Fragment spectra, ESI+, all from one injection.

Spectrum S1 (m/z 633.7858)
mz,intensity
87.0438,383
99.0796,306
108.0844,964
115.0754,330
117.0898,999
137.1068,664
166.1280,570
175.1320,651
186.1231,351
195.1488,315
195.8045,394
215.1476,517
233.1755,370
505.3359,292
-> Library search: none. No formula scored well. Small ions: 137.1068 C8H13N2+, 115.0754 C6H11O2+, 87.0438 C4H7O2+. It comes off at 560 s.

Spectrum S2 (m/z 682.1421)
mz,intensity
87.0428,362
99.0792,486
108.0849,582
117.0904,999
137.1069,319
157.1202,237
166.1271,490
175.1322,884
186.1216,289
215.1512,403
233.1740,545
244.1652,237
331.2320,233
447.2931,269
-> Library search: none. No formula scored well. Small ions: 137.1069 C8H13N2+, 117.0904 C6H13O2+. It comes off at 563 s.

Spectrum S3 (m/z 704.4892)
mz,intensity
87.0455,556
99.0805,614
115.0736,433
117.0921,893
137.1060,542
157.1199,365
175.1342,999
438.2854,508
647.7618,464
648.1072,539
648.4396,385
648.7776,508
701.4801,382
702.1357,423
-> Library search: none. No formula scored well. Small ions: 137.1060 C8H13N2+, 99.0805 C6H11O+. It comes off at 558 s.

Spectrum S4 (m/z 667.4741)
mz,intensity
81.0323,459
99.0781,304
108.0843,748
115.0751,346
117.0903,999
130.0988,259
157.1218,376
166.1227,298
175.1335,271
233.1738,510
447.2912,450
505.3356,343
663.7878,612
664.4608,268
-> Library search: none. No formula scored well. Small ions: 157.1218 C9H17O2+, 117.0903 C6H13O2+, 115.0751 C6H11O2+. It comes off at 565 s.

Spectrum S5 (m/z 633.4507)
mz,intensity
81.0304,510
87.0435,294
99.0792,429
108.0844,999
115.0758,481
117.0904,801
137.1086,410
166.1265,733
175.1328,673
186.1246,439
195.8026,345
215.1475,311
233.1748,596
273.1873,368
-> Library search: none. No formula scored well. Small ions: 117.0904 C6H13O2+, 87.0435 C4H7O2+. It comes off at 559 s.

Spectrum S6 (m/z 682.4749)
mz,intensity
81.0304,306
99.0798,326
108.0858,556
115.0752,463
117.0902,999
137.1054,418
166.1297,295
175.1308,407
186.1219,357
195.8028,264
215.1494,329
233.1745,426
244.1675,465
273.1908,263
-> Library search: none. No formula scored well. Small ions: 117.0902 C6H13O2+, 115.0752 C6H11O2+, 99.0798 C6H11O+. It comes off at 564 s.

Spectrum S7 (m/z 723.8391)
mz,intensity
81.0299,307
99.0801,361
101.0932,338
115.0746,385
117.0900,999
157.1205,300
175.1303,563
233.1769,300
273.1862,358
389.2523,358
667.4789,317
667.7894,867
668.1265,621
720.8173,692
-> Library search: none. No formula scored well. Small ions: 115.0746 C6H11O2+, 99.0801 C6H11O+. It comes off at 570 s.

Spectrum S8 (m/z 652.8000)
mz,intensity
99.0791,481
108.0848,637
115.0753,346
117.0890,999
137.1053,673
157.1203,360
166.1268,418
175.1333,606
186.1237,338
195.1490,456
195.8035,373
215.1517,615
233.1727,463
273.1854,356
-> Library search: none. No formula scored well. Small ions: 115.0753 C6H11O2+. It comes off at 572 s.

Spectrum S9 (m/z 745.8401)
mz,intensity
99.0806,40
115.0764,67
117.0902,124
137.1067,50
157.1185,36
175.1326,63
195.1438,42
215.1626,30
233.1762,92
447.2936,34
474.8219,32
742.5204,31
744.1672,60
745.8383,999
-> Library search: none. No formula scored well. Small ions: 137.1067 C8H13N2+, 117.0902 C6H13O2+, 99.0806 C6H11O+. It comes off at 567 s.

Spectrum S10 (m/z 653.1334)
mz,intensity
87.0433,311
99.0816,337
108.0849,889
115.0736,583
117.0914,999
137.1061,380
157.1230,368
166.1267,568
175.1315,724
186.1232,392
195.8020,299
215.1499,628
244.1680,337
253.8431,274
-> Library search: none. No formula scored well. Small ions: 137.1061 C8H13N2+, 87.0433 C4H7O2+. It comes off at 571 s.

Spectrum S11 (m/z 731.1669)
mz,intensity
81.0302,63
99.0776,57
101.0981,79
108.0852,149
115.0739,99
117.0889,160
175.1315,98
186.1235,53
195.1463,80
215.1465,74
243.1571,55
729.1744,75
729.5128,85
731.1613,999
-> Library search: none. No formula scored well. It comes off at 567 s.

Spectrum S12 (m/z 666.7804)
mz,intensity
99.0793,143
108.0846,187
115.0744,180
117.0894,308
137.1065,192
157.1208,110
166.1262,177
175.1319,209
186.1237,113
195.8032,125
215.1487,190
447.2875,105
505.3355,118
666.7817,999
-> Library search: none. No formula scored well. Small ions: 137.1065 C8H13N2+. It comes off at 572 s.

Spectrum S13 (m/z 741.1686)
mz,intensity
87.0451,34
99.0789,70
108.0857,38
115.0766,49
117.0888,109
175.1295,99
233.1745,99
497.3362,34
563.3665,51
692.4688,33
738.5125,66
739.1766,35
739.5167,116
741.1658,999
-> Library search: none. No formula scored well. It comes off at 555 s.

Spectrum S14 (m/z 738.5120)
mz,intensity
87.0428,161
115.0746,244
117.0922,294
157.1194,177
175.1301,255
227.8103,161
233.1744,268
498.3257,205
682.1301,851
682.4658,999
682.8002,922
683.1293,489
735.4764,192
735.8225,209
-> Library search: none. No formula scored well. Small ions: 115.0746 C6H11O2+. It comes off at 569 s.

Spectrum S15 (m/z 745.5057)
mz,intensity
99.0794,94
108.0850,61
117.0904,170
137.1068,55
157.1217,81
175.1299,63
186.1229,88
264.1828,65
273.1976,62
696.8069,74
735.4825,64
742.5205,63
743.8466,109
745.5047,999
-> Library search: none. No formula scored well. Small ions: 157.1217 C9H17O2+, 137.1068 C8H13N2+, 117.0904 C6H13O2+. It comes off at 566 s.

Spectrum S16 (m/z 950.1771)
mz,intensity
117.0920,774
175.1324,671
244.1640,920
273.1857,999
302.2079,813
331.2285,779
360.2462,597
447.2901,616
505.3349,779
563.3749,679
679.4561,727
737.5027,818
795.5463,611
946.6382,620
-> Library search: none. No formula scored well. It comes off at 563 s.

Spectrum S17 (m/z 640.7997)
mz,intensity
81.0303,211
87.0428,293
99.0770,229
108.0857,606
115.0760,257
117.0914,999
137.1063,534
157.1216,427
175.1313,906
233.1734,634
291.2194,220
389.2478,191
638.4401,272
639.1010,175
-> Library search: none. No formula scored well. Small ions: 157.1216 C9H17O2+, 137.1063 C8H13N2+. It comes off at 555 s.

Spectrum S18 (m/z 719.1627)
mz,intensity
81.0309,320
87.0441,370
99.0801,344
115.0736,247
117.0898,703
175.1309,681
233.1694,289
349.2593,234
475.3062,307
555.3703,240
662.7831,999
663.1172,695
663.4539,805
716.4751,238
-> Ion formula probably C36H31O16+. This scan alone may not settle the call. Much of the strong signal is not assigned to this ion. It comes off at 558 s.

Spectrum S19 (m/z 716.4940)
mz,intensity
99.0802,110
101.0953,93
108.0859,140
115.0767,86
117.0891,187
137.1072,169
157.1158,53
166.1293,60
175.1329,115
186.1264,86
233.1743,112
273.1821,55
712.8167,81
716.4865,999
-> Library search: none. No formula scored well. Small ions: 137.1072 C8H13N2+, 99.0802 C6H11O+. It comes off at 571 s.

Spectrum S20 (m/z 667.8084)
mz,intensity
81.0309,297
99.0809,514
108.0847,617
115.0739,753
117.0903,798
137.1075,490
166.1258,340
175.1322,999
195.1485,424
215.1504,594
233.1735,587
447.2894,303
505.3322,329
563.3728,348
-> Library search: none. No formula scored well. Small ions: 117.0903 C6H13O2+. It comes off at 566 s.

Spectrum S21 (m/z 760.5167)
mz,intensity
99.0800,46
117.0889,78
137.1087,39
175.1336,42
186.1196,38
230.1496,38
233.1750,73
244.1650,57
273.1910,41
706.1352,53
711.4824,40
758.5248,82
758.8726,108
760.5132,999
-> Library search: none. No formula scored well. Small ions: 99.0800 C6H11O+. It comes off at 567 s.

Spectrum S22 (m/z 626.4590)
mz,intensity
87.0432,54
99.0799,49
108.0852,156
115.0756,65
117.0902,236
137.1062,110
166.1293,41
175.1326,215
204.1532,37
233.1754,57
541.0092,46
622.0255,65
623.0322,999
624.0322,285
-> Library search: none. No formula scored well. Small ions: 137.1062 C8H13N2+, 87.0432 C4H7O2+. It comes off at 562 s.

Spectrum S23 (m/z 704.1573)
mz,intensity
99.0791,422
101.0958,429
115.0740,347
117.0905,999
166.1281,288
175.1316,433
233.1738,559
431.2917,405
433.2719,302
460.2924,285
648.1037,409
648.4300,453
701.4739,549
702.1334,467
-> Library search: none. No formula scored well. Small ions: 117.0905 C6H13O2+, 101.0958 C6H13O+. It comes off at 557 s.

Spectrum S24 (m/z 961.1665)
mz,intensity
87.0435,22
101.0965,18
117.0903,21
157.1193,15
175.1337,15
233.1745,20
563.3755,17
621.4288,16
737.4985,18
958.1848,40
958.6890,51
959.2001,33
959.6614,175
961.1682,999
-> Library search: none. No formula scored well. Small ions: 117.0903 C6H13O2+, 87.0435 C4H7O2+. It comes off at 561 s.

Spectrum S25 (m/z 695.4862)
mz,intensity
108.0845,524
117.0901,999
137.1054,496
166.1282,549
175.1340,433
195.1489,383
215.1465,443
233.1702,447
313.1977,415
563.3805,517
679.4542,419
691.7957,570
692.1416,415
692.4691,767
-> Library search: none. No formula scored well. It comes off at 565 s.

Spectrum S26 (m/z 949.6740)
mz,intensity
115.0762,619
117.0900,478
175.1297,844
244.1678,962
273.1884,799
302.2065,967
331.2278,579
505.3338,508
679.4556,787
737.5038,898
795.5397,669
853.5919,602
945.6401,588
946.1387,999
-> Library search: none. No formula scored well. It comes off at 561 s.

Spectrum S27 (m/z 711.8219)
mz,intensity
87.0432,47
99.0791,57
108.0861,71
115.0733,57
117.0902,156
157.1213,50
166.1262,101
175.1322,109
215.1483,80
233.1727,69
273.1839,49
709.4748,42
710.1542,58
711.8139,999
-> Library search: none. No formula scored well. Small ions: 157.1213 C9H17O2+, 87.0432 C4H7O2+. It comes off at 558 s.

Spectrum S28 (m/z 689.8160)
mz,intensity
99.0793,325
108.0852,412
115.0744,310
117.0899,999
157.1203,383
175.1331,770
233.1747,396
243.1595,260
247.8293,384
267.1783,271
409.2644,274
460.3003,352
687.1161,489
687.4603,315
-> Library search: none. No formula scored well. It comes off at 561 s.

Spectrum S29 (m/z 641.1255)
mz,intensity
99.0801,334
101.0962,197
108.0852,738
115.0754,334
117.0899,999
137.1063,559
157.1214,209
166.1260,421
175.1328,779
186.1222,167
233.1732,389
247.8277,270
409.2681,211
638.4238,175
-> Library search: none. No formula scored well. Small ions: 137.1063 C8H13N2+, 115.0754 C6H11O2+, 99.0801 C6H11O+. It comes off at 557 s.
